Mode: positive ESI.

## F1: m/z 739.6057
304.2619 = 6
306.2793 = 22
307.2839 = 3
335.2500 = 3
381.2966 = 100 = C21H42NaO4+
382.2984 = 29
383.3062 = 4
597.4832 = 11
598.4980 = 3
Annotation: Ion formula probably C42H84NaO8+. (p = 0.88). Elutes at 549 s.

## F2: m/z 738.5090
304.2643 = 19 = C20H34NO+
305.2643 = 6
306.2791 = 100 = C20H36NO+
307.2826 = 22
335.2587 = 3
337.2744 = 8 = C21H37O3+
536.5040 = 2
537.5043 = 6 = C38H65O+
555.5226 = 4
597.4120 = 7
Annotation: Likely formula C41H72NO8P ([M+H]+, ion C41H73NO8P+). Class: Glycerophospholipids. (p = 0.80). Elutes at 553 s.
Possible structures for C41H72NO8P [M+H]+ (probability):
- CCC=CCC=CCC=CCCCCCCCC(=O)OCC(O)COP(=O)(O)OCCNC(=O)CCCCCCCC=CCC=CCCCCC, p=0.50
- something else, p=0.50

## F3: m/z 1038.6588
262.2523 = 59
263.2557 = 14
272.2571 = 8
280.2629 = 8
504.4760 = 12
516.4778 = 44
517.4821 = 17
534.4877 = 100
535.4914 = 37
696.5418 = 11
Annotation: Likely formula C52H95NO19 ([M+H]+, ion C52H96NO19+). Some main peaks are unassigned, so the spectrum may be mixed. Elutes at 560 s.

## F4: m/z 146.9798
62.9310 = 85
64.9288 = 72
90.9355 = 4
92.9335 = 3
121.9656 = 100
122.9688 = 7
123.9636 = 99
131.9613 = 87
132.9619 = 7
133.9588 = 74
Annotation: Likely inorganic or metal-containing ion. (p = 0.80). Elutes at 564 s.

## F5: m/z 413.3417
83.0863 = 7 = C6H11+
109.1009 = 5 = C8H13+
125.1328 = 5 = C9H17+
159.1166 = 6 = C12H15+
175.1088 = 7
211.1472 = 4 = C16H19+
253.1940 = 8 = C19H25+
271.2031 = 5
395.3322 = 19 = C28H43O+ loss of H2O
413.3422 = 100 = C28H45O2+ precursor
Annotation: Composition C28H45O2+; not identified further. This scan alone may not settle the call. (p = 0.97). Elutes at 568 s.

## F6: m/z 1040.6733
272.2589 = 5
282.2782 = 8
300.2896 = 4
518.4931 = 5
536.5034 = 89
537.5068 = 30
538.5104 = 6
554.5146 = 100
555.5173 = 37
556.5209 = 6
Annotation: Ion formula probably C52H98NO19+. Some main peaks are unassigned, so the spectrum may be mixed. Elutes at 570 s.

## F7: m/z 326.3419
74.0617 = 1
88.0750 = 2
95.0848 = 1
109.1020 = 2
144.1403 = 1
172.1734 = 1
256.2629 = 59 = C16H34NO+ loss of C5H10
257.2666 = 10
285.2779 = 4
326.3409 = 100 = C21H44NO+ precursor
Annotation: Likely formula C21H43NO ([M+H]+, ion C21H44NO+). Class: Fatty Acyls. (p = 0.98). Elutes at 571 s.
Possible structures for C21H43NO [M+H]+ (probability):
- amylamine-C16:0, CCCCCCCCCCCCCCCC(=O)NCCCCC, p=0.16
- N-(3-methylbutyl)hexadecanamide, CCCCCCCCCCCCCCCC(=O)NCCC(C)C, p=0.10
- CCCCCCCCCCCCCCCC(=O)NCC(C)CC (in silico), p=0.06
- something else, p=0.68

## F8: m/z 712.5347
231.2107 = 9 = C17H27+
243.2112 = 6 = C18H27+
248.2377 = 19 = C17H30N+
260.2369 = 100 = C18H30N+
261.2397 = 18
278.2488 = 17 = C18H32NO+
514.4615 = 11 = C34H60NO2+
532.4742 = 22 = C34H62NO3+
533.4750 = 10
710.5219 = 12
Annotation: Tentatively the lipid HexCer 34:3;O3 (C40H73NO9, [M+H]+). (p = 0.59). Elutes at 574 s.

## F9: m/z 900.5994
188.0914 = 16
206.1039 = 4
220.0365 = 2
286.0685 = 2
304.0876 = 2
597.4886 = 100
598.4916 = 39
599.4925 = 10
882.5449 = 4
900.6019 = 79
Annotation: Ion formula probably C46H87NNaO14+. This ion alone may not settle the call. Elutes at 585 s.

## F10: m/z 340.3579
88.0775 = 2
102.0921 = 4 = C5H12NO+
144.1364 = 2
284.2947 = 85 = C18H38NO+ loss of C4H8
285.2988 = 14
286.3055 = 2
340.3574 = 100 = C22H46NO+ precursor
Annotation: [M+H]+ of C22H45NO; a weak lead is N-butyloctadecanamide, CCCCCCCCCCCCCCCCCC(=O)NCCCC or something close to it. (p = 0.51). Elutes at 592 s.
Possible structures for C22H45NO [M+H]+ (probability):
- N-butyloctadecanamide, CCCCCCCCCCCCCCCCCC(=O)NCCCC, p=0.13
- something else, p=0.87

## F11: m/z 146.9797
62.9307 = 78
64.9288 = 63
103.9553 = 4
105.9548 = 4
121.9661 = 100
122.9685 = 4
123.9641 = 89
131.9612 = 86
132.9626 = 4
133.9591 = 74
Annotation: Likely inorganic or metal-containing ion. (p = 0.80). Elutes at 594 s.

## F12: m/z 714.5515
250.2527 = 13 = C17H32N+
262.2526 = 100 = C18H32N+
263.2556 = 21
272.2581 = 5 = C16H34NO2+
280.2634 = 14 = C18H34NO+
504.4785 = 5 = C33H62NO2+
516.4775 = 19 = C34H62NO2+
517.4806 = 7
534.4880 = 14 = C34H64NO3+
535.4921 = 6
Annotation: Tentatively the lipid HexCer 34:2;O3 (C40H75NO9, [M+H]+). (p = 0.53). Elutes at 597 s.

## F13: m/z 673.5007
337.2338 = 13 = C18H34NaO4+
338.2411 = 2
393.2629 = 5
394.2642 = 2
575.5068 = 2
576.5098 = 2
577.5135 = 2
671.4841 = 7
673.5016 = 100 = C39H70NaO7+ precursor
Annotation: Ion formula probably C39H70NaO7+. Elutes at 602 s.

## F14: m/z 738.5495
304.2643 = 1 = C20H34NO+
484.3265 = 1
597.4855 = 1
738.5491 = 100 = C40H77NNaO9+ precursor
Annotation: Likely the lipid HexCer 34:1;O3 (C40H77NO9, [M+Na]+). This ion alone may not settle the call. (p = 0.87). Elutes at 607 s.

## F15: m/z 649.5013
313.2773 = 2
337.2351 = 15 = C18H34NaO4+
338.2382 = 4
393.2607 = 9 = C21H38NaO5+
394.2701 = 3
647.4847 = 10
647.7587 = 2
649.5015 = 100 = C37H70NaO7+ precursor
Annotation: Ion formula probably C37H70NaO7+. Elutes at 620 s.

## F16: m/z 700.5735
256.2646 = 13 = C16H34NO+
282.2777 = 43
283.2834 = 10
300.2872 = 18
502.4998 = 11 = C34H64NO+
520.5095 = 100 = C34H66NO2+
521.5131 = 42
538.5134 = 18 = C38H66O+•
539.5239 = 13
603.5311 = 13
Annotation: Tentatively the lipid HexCer 34:1;O2 (C40H77NO8, [M+H]+). This scan alone may not settle the call. (p = 0.57). Elutes at 620 s.

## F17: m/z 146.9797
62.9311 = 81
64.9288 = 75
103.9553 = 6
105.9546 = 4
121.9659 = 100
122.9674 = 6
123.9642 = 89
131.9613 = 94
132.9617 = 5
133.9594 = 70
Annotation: Likely inorganic or metal-containing ion. (p = 0.80). Elutes at 628 s.

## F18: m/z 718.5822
266.2846 = 13 = C18H36N+
272.2581 = 14 = C16H34NO2+
284.2939 = 26 = C18H38NO+
285.2975 = 5
520.5084 = 9 = C34H66NO2+
538.5191 = 100 = C34H68NO3+
539.5226 = 38
540.5243 = 8
556.5289 = 25 = C34H70NO4+
557.5338 = 10
Annotation: Likely the lipid HexCer 34:0;O3 (C40H79NO9, [M+H]+). (p = 0.77). Elutes at 630 s.

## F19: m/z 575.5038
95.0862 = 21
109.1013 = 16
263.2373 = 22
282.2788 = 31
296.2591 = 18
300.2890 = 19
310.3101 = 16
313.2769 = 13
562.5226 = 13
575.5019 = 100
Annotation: Ion formula probably C37H67O4+. Elutes at 637 s.

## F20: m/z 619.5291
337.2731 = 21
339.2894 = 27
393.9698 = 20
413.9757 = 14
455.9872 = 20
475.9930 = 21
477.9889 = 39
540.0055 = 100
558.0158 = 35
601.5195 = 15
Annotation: Ion formula probably C39H71O5+. Some main peaks are unassigned, so the spectrum may be mixed. Elutes at 638 s.

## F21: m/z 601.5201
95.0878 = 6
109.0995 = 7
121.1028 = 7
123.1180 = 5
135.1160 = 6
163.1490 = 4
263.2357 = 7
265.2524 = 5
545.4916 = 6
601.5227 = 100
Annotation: Ion formula probably C39H69O4+. This scan alone may not settle the call. Elutes at 638 s.

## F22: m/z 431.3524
137.0594 = 15 = C8H9O2+
151.0754 = 49 = C9H11O2+
165.0551 = 27 = C9H9O3+
165.0910 = 100 = C10H13O2+
167.0697 = 89 = C9H11O3+
177.0912 = 19 = C11H13O2+
191.1056 = 16
193.0870 = 22
205.1212 = 22
207.1000 = 21
Annotation: Ion formula probably C28H47O3+. (p = 0.72). Elutes at 640 s.
Possible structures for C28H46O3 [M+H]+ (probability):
- CC1=C(C)C2=C(CCC(C)(CCCC(C)CCCC(C)CCCC(C)C)O2)C(=O)C1=O, p=0.11
- CC(=CCC1=C(O)C(C)=C(C)C(=O)C1=O)CCCC(C)CCCC(C)CCCC(C)C, p=0.06
- Cc1c(O)cc2c(c1C)OC(C)(CCCC(C)CCCC(C)CCCC(C)C)CC2=O, p=0.05
- Cc1c(O)cc2c(c1C=O)OC(C)(CCCC(C)CCCC(C)CCCC(C)C)CC2, p=0.03
- something else, p=0.75

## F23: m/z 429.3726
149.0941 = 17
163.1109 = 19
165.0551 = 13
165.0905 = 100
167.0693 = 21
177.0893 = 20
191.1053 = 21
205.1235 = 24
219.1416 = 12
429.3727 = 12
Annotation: Composition C29H49O2+; not identified further. This scan alone may not settle the call. Elutes at 641 s.

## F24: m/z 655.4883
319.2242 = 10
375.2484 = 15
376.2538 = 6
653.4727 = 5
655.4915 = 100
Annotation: Ion formula probably C39H68NaO6+. This scan alone may not settle the call. Elutes at 650 s.

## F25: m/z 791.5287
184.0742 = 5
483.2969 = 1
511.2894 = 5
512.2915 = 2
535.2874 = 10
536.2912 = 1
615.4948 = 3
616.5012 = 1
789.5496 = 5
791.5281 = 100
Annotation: Ion formula probably C42H77N2NaO8P+. This ion alone may not settle the call. Elutes at 656 s.

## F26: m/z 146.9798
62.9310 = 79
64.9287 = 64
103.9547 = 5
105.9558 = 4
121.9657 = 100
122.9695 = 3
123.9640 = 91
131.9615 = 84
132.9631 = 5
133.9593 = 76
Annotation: Likely inorganic or metal-containing ion. (p = 0.80). Elutes at 658 s.

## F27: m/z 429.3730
149.0965 = 10 = C10H13O+
163.1113 = 15 = C11H15O+
164.0817 = 14
165.0907 = 100 = C10H13O2+
166.0938 = 10
177.0893 = 16
191.1069 = 13 = C12H15O2+
205.1210 = 14
233.1535 = 8 = C15H21O2+
429.3710 = 11 = C29H49O2+ precursor
Annotation: Likely formula C29H48O2 ([M+H]+, ion C29H49O2+). Class: Prenol lipids. (p = 0.74). Elutes at 667 s.
Possible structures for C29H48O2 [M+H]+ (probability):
- C=C(C)CCCC(C)CCCC(C)CCCC1(C)CCc2c(C)c(O)c(C)c(C)c2O1, p=0.30
- C=C(C)C(CCC(C)CCCC(C)C)CCC1(C)CCc2c(C)c(O)c(C)c(C)c2O1, p=0.03
- something else, p=0.67

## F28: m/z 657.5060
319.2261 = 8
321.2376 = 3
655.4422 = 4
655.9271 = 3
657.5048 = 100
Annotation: Ion formula probably C39H70NaO6+. Elutes at 668 s.

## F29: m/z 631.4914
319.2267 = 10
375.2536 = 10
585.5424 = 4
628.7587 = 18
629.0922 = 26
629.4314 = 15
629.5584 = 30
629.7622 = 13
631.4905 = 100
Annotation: Composition C37H68NaO6+; not identified further. This scan alone may not settle the call. Elutes at 668 s.

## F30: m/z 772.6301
264.2671 = 9
282.2792 = 21 = C18H36NO+
283.2826 = 5
328.3216 = 10 = C20H42NO2+
574.5548 = 6 = C38H72NO2+
592.5666 = 100 = C38H74NO3+
593.5699 = 43
594.5741 = 7
610.5758 = 35 = C38H76NO4+
611.5811 = 15
Annotation: Likely formula C44H85NO9 ([M+H]+, ion C44H86NO9+). Class: Sphingolipids. (p = 0.99). Elutes at 674 s.

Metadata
Source given for the study: food metagenome
Mass spectrometer: maXis
Sample metadata: method: C18 RP-UHPLC, Bruker maXis Impact Q-TOF, positive mode LC-MS/MS; material: food and beverage; extract: ethanol
Data set: Global Foodomics dataset 3500
Accession: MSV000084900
